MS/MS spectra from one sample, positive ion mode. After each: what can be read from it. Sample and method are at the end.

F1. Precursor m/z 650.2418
(331.0989 : 22), (332.1030 : 23), (337.2903 : 26), (438.1515 : 43) "C22H25NNaO7+", (469.1747 : 239), (470.1786 : 999) "C23H29NNaO8+", (488.1873 : 70), (527.2379 : 34), (632.2305 : 668) "C29H39NNaO13+", (650.2412 : 448) "C29H41NNaO14+ (precursor)"
What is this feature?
Tentative composition C29H41NNaO14+. This ion alone may not settle the call. RT 4.1 min.

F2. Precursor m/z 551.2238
(160.0756 : 189) "C10H10NO+", (203.1173 : 68) "C12H15N2O+", (229.0767 : 66) "C16H9N2+", (265.0975 : 184) "C16H13N2O2+", (265.1328 : 213) "C17H17N2O+", (283.1069 : 175), (309.1589 : 118), (327.1684 : 130) "C16H25NO6+•", (335.1388 : 265), (353.1489 : 916) "C20H21N2O4+", (371.1591 : 427), (389.1694 : 72), (515.2015 : 622) "C26H31N2O9+", (533.2119 : 999) "C26H33N2O10+", (551.2234 : 98) "C26H35N2O11+ (precursor)"
Annotation?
Tentative composition C26H35N2O11+. This ion alone may not settle the call. RT 1.9 min.

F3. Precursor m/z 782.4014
(61.0291 : 45) "C2H5O2+", (69.0343 : 81) "C4H5O+", (73.0290 : 308) "C3H5O2+", (85.0290 : 437) "C4H5O2+", (97.0287 : 309) "C5H5O2+", (115.0389 : 259) "C5H7O3+", (127.0390 : 332) "C6H7O3+", (133.0495 : 578) "C5H9O4+", (145.0493 : 999) "C6H9O4+", (150.0762 : 100) "C5H12NO4+", (163.0599 : 524) "C6H11O5+", (177.9211 : 41), (185.1156 : 40), (217.0724 : 48), (223.0597 : 107) "C11H11O5+", (241.0697 : 128), (251.1481 : 272), (259.0812 : 385) "C11H15O7+", (277.0916 : 134) "C11H17O8+", (295.1017 : 328) "C11H19O9+", (398.4649 : 40), (400.2173 : 128) "C16H34NO10+", (624.1558 : 45), (709.3036 : 50)
Which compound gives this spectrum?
Ion C32H64NO20+, likely [2M+NH4]+ of C16H30O10; structure open. This ion alone may not settle the call. RT 3.9 min.

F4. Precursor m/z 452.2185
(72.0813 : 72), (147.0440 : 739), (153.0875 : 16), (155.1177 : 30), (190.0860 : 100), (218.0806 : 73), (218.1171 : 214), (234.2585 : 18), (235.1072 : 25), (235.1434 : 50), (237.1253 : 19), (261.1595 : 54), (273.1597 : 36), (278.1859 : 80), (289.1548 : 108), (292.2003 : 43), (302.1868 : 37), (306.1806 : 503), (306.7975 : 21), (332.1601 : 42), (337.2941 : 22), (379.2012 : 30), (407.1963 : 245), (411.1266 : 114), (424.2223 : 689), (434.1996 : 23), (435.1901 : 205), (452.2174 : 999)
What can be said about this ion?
By mass alone: 72.0813 C4H10N+. Ranked ion formulas (unconfirmed): C25H30N3O5+ 0.41. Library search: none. RT 4.2 min.

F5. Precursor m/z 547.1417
(55.9676 : 22), (86.9253 : 30), (185.0430 : 89) "C6H10NaO5+", (203.9012 : 26), (367.0779 : 708), (385.0887 : 484) "C18H18NaO8+", (487.0380 : 31), (529.1309 : 679) "C24H26NaO12+", (547.1425 : 999) "C24H28NaO13+ (precursor)"
Which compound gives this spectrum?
Ion C24H28NaO13+, likely [M+Na]+ of C24H28O13; structure open. RT 4.2 min.

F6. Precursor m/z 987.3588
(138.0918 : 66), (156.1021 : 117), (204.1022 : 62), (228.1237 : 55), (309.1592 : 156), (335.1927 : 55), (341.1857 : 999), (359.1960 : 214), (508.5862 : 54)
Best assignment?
By mass alone: 156.1021 C8H14NO2+, 138.0918 C8H12NO+. No confident formula. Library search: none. RT 4.4 min.

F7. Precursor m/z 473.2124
(73.0290 : 149) "C3H5O2+", (85.0288 : 113) "C4H5O2+", (97.0288 : 59) "C5H5O2+", (127.0394 : 63) "C6H7O3+", (133.0494 : 81) "C5H9O4+", (144.0809 : 165) "C10H10N+", (145.0495 : 169) "C6H9O4+", (162.0912 : 834) "C10H12NO+", (174.0915 : 49) "C11H12NO+", (186.0912 : 115) "C12H12NO+", (204.1019 : 999) "C12H14NO2+", (219.0172 : 159), (234.9913 : 67), (237.0278 : 211) "C10H7NO6+•", (249.0047 : 48), (253.0026 : 54), (258.1120 : 102) "C15H16NO3+", (270.1122 : 101), (276.1225 : 260) "C15H18NO4+", (288.1219 : 201), (294.1327 : 136), (303.0409 : 75), (306.1324 : 340), (324.1435 : 130) "C16H22NO6+", (325.0232 : 597), (328.3573 : 46), (336.1433 : 72), (337.2930 : 60), (343.0327 : 117), (377.2409 : 50), (397.0542 : 63), (420.1666 : 69) "C21H26NO8+", (427.0899 : 424), (438.1759 : 257) "C21H28NO9+", (445.1000 : 374), (456.1885 : 57)
Which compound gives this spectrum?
Ion C21H33N2O10+, likely [M+NH4]+ of C21H29NO10; structure open. A better scan would help confirm this. RT 4.3 min.

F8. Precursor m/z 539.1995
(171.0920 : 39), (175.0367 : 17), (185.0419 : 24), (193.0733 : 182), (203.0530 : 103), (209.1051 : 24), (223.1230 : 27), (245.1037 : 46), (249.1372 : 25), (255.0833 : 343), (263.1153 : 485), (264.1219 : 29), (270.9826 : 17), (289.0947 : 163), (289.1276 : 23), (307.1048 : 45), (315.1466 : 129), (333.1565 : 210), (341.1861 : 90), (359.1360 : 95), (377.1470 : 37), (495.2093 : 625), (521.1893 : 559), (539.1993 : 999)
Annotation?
Mass differences fit H2O to 521.1893, CO2 to 495.2093, C6H12O6 to 359.1360. Ranked ion formulas (unconfirmed): C26H32N2NaO9+ 0.79; C24H27N8O7+ 0.20. The first would be C26H32N2O9 as [M+Na]+. Assuming C26H32N2NaO9+: main product ions: 521.1893 C26H30N2NaO8+, 495.2093 C25H32N2NaO7+, 377.1470 C20H22N2NaO4+, 359.1360 C20H20N2NaO3+, 341.1861 C20H25N2O3+, 315.1466 C19H20N2NaO+, 307.1048 C16H16N2NaO3+, 289.0947 C16H14N2NaO2+, 263.1153 C15H16N2NaO+, 223.1230 C15H15N2+, 203.0530 C6H12NaO6+, 193.0733 C11H10N2Na+, 171.0920 C11H11N2+. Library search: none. RT 4.2 min.

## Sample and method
Sample origin: Catharanthus
Instrument: Orbitrap Fusion
Material: flower
Setting: botanical garden, adult live plants
Dataset: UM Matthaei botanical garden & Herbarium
